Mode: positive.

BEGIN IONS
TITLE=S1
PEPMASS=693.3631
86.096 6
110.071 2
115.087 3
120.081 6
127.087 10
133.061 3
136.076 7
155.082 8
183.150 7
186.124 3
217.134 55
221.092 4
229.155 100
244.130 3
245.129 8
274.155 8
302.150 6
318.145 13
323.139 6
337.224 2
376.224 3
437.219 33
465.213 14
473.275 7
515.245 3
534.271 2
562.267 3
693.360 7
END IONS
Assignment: By mass alone: 155.082 C7H11N2O2+, 136.076 C8H10NO+, 127.087 C6H11N2O+, 120.081 C8H10N+, 86.096 C5H12N+. RT 5.4 min.

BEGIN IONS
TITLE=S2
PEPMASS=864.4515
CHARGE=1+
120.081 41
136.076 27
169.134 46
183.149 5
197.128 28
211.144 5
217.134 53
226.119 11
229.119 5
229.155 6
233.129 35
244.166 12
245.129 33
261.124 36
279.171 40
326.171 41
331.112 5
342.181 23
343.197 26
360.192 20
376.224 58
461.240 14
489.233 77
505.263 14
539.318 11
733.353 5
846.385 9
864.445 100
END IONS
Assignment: By mass alone: 169.134 C9H17N2O+, 136.076 C8H10NO+, 120.081 C8H10N+. RT 5.4 min.

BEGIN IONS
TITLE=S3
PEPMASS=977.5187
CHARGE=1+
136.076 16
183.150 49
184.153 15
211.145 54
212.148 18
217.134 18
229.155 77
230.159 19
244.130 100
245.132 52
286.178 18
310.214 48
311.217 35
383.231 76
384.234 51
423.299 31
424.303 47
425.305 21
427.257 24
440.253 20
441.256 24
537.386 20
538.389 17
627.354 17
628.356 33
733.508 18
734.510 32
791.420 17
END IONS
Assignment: By mass alone: 136.076 C8H10NO+. RT 5.5 min.

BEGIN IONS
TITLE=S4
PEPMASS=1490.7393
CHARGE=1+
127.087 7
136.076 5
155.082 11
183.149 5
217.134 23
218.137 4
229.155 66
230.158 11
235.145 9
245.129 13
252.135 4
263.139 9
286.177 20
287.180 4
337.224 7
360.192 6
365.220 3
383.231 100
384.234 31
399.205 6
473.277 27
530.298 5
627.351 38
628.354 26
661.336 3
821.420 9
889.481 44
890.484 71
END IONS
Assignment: By mass alone: 155.082 C7H11N2O2+, 136.076 C8H10NO+, 127.087 C6H11N2O+. RT 5.5 min.

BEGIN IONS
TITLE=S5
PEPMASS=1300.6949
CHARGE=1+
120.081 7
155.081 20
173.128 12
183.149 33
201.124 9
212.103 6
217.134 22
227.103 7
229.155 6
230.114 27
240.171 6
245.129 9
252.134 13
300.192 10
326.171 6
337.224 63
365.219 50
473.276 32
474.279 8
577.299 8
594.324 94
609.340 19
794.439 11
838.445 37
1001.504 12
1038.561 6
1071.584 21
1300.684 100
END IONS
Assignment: Ion formula probably C64H94N13O16+. RT 5.5 min.
Annotated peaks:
- m/z 1300.684 precursor
- m/z 326.171 C15H24N3O5+
- m/z 252.134 C12H18N3O3+
- m/z 245.129 C14H17N2O2+
- m/z 240.171 C12H22N3O2+
- m/z 230.114 C9H16N3O4+
- m/z 229.155 C11H21N2O3+
- m/z 227.103 C10H15N2O4+
- m/z 217.134 C13H17N2O+
- m/z 212.103 C9H14N3O3+
- m/z 201.124 C9H17N2O3+
- m/z 183.149 C10H19N2O+
- m/z 173.128 C8H17N2O2+
- m/z 155.081 C7H11N2O2+
- m/z 120.081 C8H10N+

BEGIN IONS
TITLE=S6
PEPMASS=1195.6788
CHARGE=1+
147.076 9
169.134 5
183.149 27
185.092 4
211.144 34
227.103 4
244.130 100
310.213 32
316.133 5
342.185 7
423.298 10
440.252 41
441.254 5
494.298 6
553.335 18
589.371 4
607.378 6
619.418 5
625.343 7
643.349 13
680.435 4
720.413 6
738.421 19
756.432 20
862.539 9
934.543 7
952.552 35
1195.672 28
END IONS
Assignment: By mass alone: 169.134 C9H17N2O+, 147.076 C5H11N2O3+. RT 5.5 min.

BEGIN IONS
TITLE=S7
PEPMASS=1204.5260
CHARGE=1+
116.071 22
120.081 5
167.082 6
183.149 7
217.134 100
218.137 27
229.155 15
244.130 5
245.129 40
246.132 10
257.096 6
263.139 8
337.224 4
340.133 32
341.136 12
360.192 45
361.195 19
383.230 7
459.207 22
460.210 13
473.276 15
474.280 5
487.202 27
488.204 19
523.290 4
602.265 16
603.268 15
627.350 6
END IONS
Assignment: By mass alone: 167.082 C8H11N2O2+, 116.071 C5H10NO2+. RT 5.6 min.

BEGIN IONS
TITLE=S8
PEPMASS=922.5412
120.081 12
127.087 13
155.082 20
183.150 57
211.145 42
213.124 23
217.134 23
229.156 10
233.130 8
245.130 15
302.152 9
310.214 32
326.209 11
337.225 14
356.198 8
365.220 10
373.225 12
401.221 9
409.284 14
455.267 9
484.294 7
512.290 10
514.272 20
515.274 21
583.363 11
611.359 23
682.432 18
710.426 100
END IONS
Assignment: Ion formula probably C47H72N9O10+. RT 5.6 min.
Annotated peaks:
- m/z 401.221 C22H25N8+
- m/z 356.198 C20H26N3O3+
- m/z 245.130 C14H17N2O2+
- m/z 233.130 C13H17N2O2+
- m/z 229.156 C11H21N2O3+
- m/z 217.134 C13H17N2O+
- m/z 213.124 C10H17N2O3+
- m/z 211.145 C11H19N2O2+
- m/z 183.150 C10H19N2O+
- m/z 155.082 C7H11N2O2+
- m/z 127.087 C6H11N2O+
- m/z 120.081 C8H10N+

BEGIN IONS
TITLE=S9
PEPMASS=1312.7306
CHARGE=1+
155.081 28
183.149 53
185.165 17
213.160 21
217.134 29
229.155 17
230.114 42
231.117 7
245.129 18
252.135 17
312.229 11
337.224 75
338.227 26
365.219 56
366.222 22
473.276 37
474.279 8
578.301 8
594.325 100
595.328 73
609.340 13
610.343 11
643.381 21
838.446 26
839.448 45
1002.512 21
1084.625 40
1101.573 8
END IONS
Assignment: By mass alone: 155.081 C7H11N2O2+. RT 5.6 min.

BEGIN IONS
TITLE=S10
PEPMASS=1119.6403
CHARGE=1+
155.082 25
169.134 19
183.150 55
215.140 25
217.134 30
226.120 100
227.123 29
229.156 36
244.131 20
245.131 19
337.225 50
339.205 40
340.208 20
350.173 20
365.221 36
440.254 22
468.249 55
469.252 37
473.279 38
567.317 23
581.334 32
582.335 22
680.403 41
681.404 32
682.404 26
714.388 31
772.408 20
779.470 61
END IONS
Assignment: By mass alone: 169.134 C9H17N2O+, 155.082 C7H11N2O2+. RT 5.6 min.

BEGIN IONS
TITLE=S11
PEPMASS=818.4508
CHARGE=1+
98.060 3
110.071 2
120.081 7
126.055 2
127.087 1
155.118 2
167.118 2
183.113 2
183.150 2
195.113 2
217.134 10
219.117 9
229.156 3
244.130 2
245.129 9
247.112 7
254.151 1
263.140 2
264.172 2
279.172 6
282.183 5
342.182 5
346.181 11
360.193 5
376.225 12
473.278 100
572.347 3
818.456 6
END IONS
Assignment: C40H64N7O9S+; most likely C40H63N7O9S as [M+H]+. No structure assigned. RT 5.6 min.
Annotated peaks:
- m/z 818.456 precursor
- m/z 342.182 C19H24N3O3+
- m/z 279.172 C15H23N2O3+
- m/z 245.129 C14H17N2O2+
- m/z 217.134 C13H17N2O+
- m/z 120.081 C8H10N+

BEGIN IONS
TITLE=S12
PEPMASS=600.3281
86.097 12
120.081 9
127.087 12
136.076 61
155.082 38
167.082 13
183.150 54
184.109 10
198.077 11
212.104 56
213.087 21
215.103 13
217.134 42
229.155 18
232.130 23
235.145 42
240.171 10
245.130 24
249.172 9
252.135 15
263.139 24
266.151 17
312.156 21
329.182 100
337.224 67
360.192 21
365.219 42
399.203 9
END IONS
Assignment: By mass alone: 167.082 C8H11N2O2+, 155.082 C7H11N2O2+, 136.076 C8H10NO+, 127.087 C6H11N2O+, 120.081 C8H10N+, 86.097 C5H12N+. RT 5.6 min.

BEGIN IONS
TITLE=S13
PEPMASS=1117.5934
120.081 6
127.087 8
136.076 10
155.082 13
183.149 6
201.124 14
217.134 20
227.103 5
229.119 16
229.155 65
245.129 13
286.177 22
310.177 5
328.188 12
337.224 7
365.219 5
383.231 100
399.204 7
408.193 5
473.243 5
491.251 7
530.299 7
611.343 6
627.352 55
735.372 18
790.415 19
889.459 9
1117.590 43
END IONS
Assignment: By mass alone: 155.082 C7H11N2O2+, 136.076 C8H10NO+, 127.087 C6H11N2O+, 120.081 C8H10N+. RT 5.7 min.

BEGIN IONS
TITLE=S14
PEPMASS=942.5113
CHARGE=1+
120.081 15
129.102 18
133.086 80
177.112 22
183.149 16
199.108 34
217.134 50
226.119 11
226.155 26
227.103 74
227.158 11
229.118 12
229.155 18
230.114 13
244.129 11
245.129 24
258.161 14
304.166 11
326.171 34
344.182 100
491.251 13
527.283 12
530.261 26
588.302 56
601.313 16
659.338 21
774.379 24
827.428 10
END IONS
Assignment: Ion formula probably C49H68N9O10+. Another ion of the same compound would help confirm this. RT 5.7 min.
Annotated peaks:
- m/z 827.428 C47H55N8O6+
- m/z 304.166 C16H22N3O3+
- m/z 258.161 C15H20N3O+
- m/z 245.129 C14H17N2O2+
- m/z 244.129 C10H18N3O4+
- m/z 229.155 C11H21N2O3+
- m/z 229.118 C10H17N2O4+
- m/z 227.103 C10H15N2O4+
- m/z 226.155 C11H20N3O2+
- m/z 226.119 C10H16N3O3+
- m/z 217.134 C13H17N2O+
- m/z 199.108 C9H15N2O3+
- m/z 183.149 C10H19N2O+
- m/z 129.102 C6H13N2O+
- m/z 120.081 C8H10N+

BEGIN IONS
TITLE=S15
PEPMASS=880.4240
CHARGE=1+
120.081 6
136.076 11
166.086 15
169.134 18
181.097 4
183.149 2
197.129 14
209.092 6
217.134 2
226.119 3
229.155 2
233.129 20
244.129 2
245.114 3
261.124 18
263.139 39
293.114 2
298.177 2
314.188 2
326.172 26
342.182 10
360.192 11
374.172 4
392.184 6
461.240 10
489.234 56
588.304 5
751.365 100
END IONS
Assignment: Ion formula probably C47H58N7O10+. RT 5.8 min.
Annotated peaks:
- m/z 751.365 C38H51N6O10+
- m/z 588.304 C29H42N5O8+
- m/z 342.182 C19H24N3O3+
- m/z 263.139 C14H19N2O3+
- m/z 261.124 C14H17N2O3+
- m/z 233.129 C13H17N2O2+
- m/z 209.092 C10H13N2O3+
- m/z 197.129 C10H17N2O2+
- m/z 181.097 C9H13N2O2+
- m/z 169.134 C9H17N2O+
- m/z 166.086 C9H12NO2+
- m/z 136.076 C8H10NO+
- m/z 120.081 C8H10N+

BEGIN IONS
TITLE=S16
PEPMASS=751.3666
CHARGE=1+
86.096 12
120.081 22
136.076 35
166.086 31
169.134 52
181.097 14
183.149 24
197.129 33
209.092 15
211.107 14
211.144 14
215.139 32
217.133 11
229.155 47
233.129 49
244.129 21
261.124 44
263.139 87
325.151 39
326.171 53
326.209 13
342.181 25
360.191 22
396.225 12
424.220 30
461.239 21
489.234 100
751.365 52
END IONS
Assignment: [M+H]+ of C38H50N6O10; a weak lead is CC(C)C(NC(=O)C1CCCN1C(=O)C(N)Cc1ccc(O)cc1)C(=O)NC(CCC(=O)O)C(=O)N1CCCC1C(=O)NC(Cc1ccccc1)C(=O)O or something close to it. Class: Carboxylic acids and derivatives. RT 5.8 min.
Ranked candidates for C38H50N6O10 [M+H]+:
- CC(C)C(NC(=O)C1CCCN1C(=O)C(N)Cc1ccc(O)cc1)C(=O)NC(CCC(=O)O)C(=O)N1CCCC1C(=O)NC(Cc1ccccc1)C(=O)O: 0.45
- other: 0.55
Annotated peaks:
- m/z 751.365 precursor
- m/z 489.234 C24H33N4O7+
- m/z 360.191 C19H26N3O4+
- m/z 342.181 C19H24N3O3+
- m/z 326.171 C15H24N3O5+
- m/z 263.139 C14H19N2O3+
- m/z 261.124 C14H17N2O3+
- m/z 244.129 C10H18N3O4+
- m/z 233.129 C13H17N2O2+
- m/z 229.155 C11H21N2O3+
- m/z 217.133 C13H17N2O+
- m/z 215.139 C10H19N2O3+
- m/z 211.144 C11H19N2O2+
- m/z 211.107 C10H15N2O3+
- m/z 209.092 C10H13N2O3+
- m/z 197.129 C10H17N2O2+
- m/z 183.149 C10H19N2O+
- m/z 181.097 C9H13N2O2+
- m/z 169.134 C9H17N2O+
- m/z 166.086 C9H12NO2+
- m/z 136.076 C8H10NO+
- m/z 120.081 C8H10N+
- m/z 86.096 C5H12N+

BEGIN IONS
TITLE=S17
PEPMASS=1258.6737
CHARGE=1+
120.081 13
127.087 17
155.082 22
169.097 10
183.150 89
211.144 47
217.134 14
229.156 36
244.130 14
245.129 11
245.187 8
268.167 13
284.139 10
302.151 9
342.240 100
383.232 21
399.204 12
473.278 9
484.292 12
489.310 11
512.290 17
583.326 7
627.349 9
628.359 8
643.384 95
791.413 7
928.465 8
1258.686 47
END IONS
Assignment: By mass alone: 169.097 C8H13N2O2+, 155.082 C7H11N2O2+, 127.087 C6H11N2O+, 120.081 C8H10N+. RT 5.8 min.

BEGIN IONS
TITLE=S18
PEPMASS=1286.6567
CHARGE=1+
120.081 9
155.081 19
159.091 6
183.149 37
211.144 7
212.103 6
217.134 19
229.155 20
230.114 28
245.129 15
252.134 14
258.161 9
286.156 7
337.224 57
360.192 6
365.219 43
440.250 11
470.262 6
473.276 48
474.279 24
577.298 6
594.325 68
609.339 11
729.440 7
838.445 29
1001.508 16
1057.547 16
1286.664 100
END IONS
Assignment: By mass alone: 159.091 C10H11N2+, 120.081 C8H10N+. RT 5.8 min.

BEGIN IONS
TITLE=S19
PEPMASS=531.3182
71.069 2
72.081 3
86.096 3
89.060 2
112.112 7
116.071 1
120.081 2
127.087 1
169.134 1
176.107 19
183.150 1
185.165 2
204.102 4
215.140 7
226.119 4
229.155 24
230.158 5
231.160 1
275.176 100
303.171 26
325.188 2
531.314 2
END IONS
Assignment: Ion formula probably C28H43N4O6+. RT 5.8 min.
Ranked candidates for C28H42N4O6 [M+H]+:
- CC(=CO)C(=O)C(CC(C)C)NC(=O)CNC(=O)C(CC(C)C)NC(=O)C(CCc1ccccc1)NC=O: 0.11
- CCC(C)C(NC(=O)C(CCc1ccccc1)NC=O)C(=O)NCC(=O)NC(CC(C)C)C(=O)C1(C)CO1: 0.07
- other: 0.82
Annotated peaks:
- m/z 531.314 precursor
- m/z 303.171 C17H23N2O3+
- m/z 275.176 C16H23N2O2+
- m/z 229.155 C11H21N2O3+
- m/z 226.119 C10H16N3O3+
- m/z 215.140 C10H19N2O3+
- m/z 176.107 C11H14NO+
- m/z 112.112 C7H14N+

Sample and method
Sample origin: Escherichia coli
Instrument: Orbitrap ID-X
Preparation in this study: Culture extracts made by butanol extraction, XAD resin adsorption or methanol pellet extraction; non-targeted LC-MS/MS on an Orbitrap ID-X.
Medium: LB
Method: Orbitrap ID-X LC-MS/MS
Extract: XAD resin
Data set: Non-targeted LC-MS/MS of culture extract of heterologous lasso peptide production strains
